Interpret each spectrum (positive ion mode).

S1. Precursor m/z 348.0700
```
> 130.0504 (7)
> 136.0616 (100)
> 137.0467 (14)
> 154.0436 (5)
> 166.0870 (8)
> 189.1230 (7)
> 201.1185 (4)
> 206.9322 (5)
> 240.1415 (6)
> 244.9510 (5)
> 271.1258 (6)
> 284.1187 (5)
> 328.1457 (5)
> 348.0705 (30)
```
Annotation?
Tentatively adenosine 5'-monophosphate, Nc1ncnc2c1ncn2C1OC(COP(=O)(O)O)C(O)C1O or a related isomer (C10H14N5O7P, [M+H]+). Estimated probability 0.65. Eluted at 2.8 min.
Peaks: 130.0504: C5H8NO3+ | 137.0467: C5H5N4O+ | 348.0705: C10H15N5O7P+ (precursor)
Structure candidates for C10H14N5O7P [M+H]+, most likely first: 2'-Adenylic acid, Nc1ncnc2c1ncn2C1OC(CO)C(O)C1OP(=O)(O)O 0.30 | 3'-AMP, Nc1ncnc2c1ncn2C1OC(CO)C(OP(=O)(O)O)C1O 0.06 | adenosine 5'-monophosphate, Nc1ncnc2c1ncn2C1OC(COP(=O)(O)O)C(O)C1O 0.05 | other 0.59

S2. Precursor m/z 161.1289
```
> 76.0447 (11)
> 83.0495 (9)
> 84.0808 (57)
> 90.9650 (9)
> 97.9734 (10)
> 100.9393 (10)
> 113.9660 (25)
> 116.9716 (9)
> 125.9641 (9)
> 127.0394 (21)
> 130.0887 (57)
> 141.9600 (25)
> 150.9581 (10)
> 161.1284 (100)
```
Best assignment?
Tentative composition C7H17N2O2+. The call may need more than this one scan. Eluted at 2.8 min.

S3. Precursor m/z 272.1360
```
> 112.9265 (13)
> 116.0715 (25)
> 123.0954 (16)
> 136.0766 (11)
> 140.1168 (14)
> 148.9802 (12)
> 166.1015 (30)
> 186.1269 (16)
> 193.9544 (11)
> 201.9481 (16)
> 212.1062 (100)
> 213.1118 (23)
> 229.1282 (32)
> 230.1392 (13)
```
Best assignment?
By mass alone: 136.0766 C8H10NO+, 116.0715 C5H10NO2+. Formula: undetermined. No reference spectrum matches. Eluted at 2.8 min.

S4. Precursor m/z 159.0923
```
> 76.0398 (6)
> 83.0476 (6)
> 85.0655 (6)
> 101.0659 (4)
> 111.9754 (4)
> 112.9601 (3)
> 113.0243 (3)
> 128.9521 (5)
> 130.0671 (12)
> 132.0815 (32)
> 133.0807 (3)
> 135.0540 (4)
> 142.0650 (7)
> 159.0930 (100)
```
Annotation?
Ion formula C10H11N2+; adduct and structure open. This scan alone may not settle the call. Eluted at 2.9 min.

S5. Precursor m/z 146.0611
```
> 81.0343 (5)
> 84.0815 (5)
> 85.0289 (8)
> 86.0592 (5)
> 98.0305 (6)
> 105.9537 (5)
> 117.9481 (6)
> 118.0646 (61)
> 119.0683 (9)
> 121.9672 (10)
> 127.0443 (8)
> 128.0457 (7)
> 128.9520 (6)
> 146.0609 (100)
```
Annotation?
By mass alone: 84.0815 C5H10N+. Formula: undetermined. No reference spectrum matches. Eluted at 2.9 min.

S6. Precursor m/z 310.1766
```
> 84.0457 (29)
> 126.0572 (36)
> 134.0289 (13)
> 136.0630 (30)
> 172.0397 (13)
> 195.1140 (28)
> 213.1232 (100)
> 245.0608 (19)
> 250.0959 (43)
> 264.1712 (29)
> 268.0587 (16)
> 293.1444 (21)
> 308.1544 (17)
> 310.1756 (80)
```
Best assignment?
By mass alone: 84.0457 C4H6NO+. Often a marker: 84.0457 (glutamate or glutamine fragment); isomers are possible. Formula: undetermined. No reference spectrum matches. Eluted at 3.0 min.

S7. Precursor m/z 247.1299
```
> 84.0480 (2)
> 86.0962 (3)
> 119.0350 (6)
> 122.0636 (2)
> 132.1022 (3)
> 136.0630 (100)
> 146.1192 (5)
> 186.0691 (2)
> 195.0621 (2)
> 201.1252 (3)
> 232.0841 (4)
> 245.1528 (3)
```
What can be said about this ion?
Tentative composition C10H19N2O5+. This scan alone may not settle the call. Estimated probability 0.84. Eluted at 3.0 min.
Peaks: 119.0350: C4H7O4+ | 136.0630: C7H8N2O+• | 146.1192: C7H16NO2+

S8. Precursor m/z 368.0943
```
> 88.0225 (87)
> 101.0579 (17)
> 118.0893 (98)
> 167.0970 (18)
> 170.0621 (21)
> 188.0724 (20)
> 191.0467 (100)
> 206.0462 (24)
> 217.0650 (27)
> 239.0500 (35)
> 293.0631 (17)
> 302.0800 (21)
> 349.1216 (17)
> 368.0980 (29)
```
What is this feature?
Mass differences fit C2H5NO2 to 293.0631. Formula: undetermined. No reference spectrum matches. Eluted at 3.0 min.

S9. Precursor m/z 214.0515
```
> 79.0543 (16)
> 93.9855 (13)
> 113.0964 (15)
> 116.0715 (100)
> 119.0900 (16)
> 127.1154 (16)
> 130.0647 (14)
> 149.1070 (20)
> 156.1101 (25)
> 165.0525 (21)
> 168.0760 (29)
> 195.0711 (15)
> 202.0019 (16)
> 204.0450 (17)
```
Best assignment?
Tentative composition C7H13NNaO3S+. This ion alone may not settle the call. Eluted at 3.1 min.

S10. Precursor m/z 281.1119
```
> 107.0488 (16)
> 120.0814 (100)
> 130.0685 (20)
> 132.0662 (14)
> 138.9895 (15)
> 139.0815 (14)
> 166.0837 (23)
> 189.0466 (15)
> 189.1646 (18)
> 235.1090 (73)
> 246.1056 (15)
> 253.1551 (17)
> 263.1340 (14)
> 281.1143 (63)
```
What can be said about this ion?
Ion formula C13H17N2O5+; adduct and structure open. This scan alone may not settle the call. Eluted at 3.1 min.

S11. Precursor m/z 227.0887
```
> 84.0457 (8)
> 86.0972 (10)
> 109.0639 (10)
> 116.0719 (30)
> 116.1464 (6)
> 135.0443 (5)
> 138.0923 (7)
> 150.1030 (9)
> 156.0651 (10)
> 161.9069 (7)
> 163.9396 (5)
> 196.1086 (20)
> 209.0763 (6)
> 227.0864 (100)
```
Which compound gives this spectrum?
By mass alone: 150.1030 C8H12N3+. Formula: undetermined. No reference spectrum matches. Eluted at 3.1 min.

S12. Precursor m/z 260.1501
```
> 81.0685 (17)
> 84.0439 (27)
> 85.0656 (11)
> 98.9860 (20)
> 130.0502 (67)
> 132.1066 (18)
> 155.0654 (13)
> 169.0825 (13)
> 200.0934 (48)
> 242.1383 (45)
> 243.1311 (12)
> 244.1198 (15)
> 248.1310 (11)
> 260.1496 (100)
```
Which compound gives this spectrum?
By mass alone: 130.0502 C5H8NO3+, 85.0656 C5H9O+. Formula: undetermined. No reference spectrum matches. Eluted at 3.1 min.

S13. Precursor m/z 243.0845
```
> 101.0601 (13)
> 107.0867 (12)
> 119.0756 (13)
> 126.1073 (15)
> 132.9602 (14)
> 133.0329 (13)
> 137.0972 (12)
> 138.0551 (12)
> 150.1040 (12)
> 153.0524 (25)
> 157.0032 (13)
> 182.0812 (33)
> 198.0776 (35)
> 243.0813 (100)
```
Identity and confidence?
Formula: undetermined. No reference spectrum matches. Eluted at 3.1 min.

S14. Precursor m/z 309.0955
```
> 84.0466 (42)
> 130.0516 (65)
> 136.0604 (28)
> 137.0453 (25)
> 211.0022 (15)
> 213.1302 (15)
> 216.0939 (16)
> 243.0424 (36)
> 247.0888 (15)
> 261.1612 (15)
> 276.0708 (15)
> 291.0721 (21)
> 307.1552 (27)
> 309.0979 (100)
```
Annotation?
Formula: undetermined. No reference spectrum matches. Eluted at 3.1 min.

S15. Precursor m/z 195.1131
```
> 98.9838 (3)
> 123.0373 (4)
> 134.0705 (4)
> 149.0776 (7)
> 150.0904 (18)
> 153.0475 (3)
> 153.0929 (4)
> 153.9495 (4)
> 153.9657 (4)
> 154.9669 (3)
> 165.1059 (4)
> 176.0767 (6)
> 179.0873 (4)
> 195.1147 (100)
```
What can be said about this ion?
Tentative composition C10H15N2O2+. This ion alone may not settle the call. Eluted at 3.1 min.

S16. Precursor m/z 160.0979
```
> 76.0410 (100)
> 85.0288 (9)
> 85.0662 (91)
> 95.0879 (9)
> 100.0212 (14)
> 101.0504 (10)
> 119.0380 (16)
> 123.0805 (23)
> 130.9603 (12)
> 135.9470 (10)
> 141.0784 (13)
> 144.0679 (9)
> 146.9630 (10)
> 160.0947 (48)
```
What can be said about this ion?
Mass differences fit C2H5NO2 to 85.0662. By mass alone: 85.0288 C4H5O2+. Formula: undetermined. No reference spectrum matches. Eluted at 3.2 min.

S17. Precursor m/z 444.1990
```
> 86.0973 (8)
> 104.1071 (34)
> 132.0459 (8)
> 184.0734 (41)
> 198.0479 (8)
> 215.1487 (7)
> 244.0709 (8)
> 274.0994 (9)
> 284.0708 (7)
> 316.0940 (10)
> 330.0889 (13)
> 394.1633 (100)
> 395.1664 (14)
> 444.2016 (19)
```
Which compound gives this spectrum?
By mass alone: 104.1071 C5H14NO+, 86.0973 C5H12N+. Often a marker: 104.1071 (choline); isomers are possible. Formula: undetermined. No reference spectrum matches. Eluted at 3.2 min.

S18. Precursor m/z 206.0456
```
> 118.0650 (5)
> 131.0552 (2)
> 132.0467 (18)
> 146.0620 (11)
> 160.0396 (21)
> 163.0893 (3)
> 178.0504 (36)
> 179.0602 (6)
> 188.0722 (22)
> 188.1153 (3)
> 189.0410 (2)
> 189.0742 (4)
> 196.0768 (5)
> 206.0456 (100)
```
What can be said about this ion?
Likely formula C10H7NO4 ([M+H]+, ion C10H8NO4+). Eluted at 3.2 min.

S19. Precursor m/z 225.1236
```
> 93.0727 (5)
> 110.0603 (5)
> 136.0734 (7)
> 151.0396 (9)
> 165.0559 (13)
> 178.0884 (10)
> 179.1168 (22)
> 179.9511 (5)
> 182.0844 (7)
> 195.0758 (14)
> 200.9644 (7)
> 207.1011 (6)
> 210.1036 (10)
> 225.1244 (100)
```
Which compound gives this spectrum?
Ion formula C11H17N2O3+; adduct and structure open. This scan alone may not settle the call. Eluted at 3.2 min.

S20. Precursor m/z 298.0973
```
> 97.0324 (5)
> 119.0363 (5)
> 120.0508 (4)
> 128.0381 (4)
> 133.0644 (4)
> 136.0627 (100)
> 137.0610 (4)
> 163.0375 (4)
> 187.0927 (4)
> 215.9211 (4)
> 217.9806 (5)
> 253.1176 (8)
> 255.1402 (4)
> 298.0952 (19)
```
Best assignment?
Tentatively 5'-methylthioadenosine, CSCC1OC(n2cnc3c(N)ncnc32)C(O)C1O or a related isomer (C11H15N5O3S, [M+H]+). Estimated probability 0.56. Eluted at 3.3 min.
Peaks: 119.0363: C5H3N4+ | 136.0627: C5H6N5+ | 137.0610: C8H9O2+ | 298.0952: C11H16N5O3S+ (precursor)
Structure candidates for C11H15N5O3S [M+H]+, most likely first: 5'-methylthioadenosine, CSCC1OC(n2cnc3c(N)ncnc32)C(O)C1O 0.22 | CSC1C(O)C(CO)OC1n1cnc2c(N)ncnc21 0.06 | 2-(6-aminopurin-9-yl)-5-(1-sulfanylethyl)oxolane-3,4-diol, CC(S)C1OC(n2cnc3c(N)ncnc32)C(O)C1O 0.03 | other 0.69

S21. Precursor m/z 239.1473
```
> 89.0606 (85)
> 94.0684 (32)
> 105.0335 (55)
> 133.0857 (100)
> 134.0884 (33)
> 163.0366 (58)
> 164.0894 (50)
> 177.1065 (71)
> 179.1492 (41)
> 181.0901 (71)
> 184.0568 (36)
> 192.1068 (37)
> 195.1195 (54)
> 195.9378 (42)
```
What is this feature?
Formula: undetermined. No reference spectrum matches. Eluted at 3.3 min.

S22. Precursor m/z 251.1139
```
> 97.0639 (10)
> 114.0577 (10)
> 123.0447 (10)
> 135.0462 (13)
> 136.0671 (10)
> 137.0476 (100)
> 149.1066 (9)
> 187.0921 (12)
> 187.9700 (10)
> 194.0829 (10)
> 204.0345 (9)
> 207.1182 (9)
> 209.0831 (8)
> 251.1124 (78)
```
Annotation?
Ranked ion formulas (unconfirmed): C11H15N4O3+ 0.09. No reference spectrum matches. Eluted at 3.3 min.

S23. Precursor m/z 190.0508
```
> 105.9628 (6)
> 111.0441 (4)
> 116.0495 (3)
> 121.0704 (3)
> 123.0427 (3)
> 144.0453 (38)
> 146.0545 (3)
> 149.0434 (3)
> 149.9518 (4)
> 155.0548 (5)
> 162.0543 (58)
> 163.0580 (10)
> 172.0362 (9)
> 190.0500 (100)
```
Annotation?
Ion formula C10H8NO3+; adduct and structure open. This scan alone may not settle the call. Eluted at 3.3 min.

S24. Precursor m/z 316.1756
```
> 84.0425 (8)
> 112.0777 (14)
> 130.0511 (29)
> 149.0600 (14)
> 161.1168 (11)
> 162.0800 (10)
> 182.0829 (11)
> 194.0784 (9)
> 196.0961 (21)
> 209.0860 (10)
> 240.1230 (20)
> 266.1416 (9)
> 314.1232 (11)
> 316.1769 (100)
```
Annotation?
Ion formula C15H26NO6+; adduct and structure open. This scan alone may not settle the call. Eluted at 3.3 min.

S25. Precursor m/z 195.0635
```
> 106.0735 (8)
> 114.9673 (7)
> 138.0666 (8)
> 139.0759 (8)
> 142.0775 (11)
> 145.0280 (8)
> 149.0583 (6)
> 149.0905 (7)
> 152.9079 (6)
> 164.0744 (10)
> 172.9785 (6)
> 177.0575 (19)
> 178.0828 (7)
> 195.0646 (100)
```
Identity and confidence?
Tentative composition C8H12NaO4+. This ion alone may not settle the call. Eluted at 3.4 min.

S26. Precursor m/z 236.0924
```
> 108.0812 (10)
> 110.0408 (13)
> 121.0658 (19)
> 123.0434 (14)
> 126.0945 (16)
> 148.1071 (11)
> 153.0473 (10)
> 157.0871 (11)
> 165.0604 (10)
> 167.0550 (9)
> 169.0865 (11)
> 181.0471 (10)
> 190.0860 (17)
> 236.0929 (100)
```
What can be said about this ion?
Tentative composition C12H14NO4+. This scan alone may not settle the call. Eluted at 3.4 min.

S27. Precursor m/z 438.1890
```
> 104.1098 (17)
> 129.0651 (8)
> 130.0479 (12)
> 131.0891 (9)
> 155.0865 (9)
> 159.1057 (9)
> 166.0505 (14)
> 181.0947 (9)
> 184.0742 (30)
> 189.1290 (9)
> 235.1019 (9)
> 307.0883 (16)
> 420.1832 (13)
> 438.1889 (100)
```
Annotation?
By mass alone: 155.0865 C12H11+. Formula: undetermined. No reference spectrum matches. Eluted at 3.4 min.

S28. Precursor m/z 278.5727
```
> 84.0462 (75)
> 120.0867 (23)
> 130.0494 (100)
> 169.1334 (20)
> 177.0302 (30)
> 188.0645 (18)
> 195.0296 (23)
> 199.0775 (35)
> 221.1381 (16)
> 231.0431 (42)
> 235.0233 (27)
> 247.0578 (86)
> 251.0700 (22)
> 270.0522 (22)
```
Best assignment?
Formula: undetermined. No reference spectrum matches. Eluted at 3.4 min.

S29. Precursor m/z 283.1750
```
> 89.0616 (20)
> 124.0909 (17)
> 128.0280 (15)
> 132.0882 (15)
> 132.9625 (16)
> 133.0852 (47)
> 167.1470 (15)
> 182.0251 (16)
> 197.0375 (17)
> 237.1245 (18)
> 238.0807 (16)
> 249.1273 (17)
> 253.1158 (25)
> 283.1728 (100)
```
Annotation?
Formula: undetermined. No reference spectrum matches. Eluted at 3.4 min.

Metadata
Organism: Mus musculus
MS platform: maXis 4G
Study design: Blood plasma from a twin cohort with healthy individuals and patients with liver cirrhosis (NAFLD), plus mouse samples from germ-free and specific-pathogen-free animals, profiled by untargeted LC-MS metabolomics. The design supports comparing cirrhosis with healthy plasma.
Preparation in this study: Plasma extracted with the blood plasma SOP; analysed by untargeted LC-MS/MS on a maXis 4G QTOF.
Sample: group: germ-free mouse
Project: Nobel twin study blood plasma
Keywords: blood, serum, twins, NAFLD, Cirrhosis
